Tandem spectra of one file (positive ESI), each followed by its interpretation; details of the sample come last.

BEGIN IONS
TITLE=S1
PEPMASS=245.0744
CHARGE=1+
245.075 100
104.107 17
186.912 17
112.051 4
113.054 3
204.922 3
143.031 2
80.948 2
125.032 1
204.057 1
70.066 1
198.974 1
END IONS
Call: Small ions: 112.051 C4H6N3O+. It comes off at 0.3 min.

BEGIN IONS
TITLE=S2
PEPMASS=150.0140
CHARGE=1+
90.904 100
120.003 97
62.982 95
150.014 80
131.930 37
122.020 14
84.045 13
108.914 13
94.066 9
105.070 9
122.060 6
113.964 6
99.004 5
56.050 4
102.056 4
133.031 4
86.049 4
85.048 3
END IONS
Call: Precursor loses CO to 122.020, CH2O to 120.003. It comes off at 0.3 min.

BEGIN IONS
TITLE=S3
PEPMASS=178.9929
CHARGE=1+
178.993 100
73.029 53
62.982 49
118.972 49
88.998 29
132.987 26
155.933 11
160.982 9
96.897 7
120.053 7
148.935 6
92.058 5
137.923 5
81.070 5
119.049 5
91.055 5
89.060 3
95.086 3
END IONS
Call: Precursor loses H2O to 160.982, CH2O2 to 132.987, C2H4O2 to 118.972. It comes off at 0.3 min.

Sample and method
Instrument: Q Exactive
Sample: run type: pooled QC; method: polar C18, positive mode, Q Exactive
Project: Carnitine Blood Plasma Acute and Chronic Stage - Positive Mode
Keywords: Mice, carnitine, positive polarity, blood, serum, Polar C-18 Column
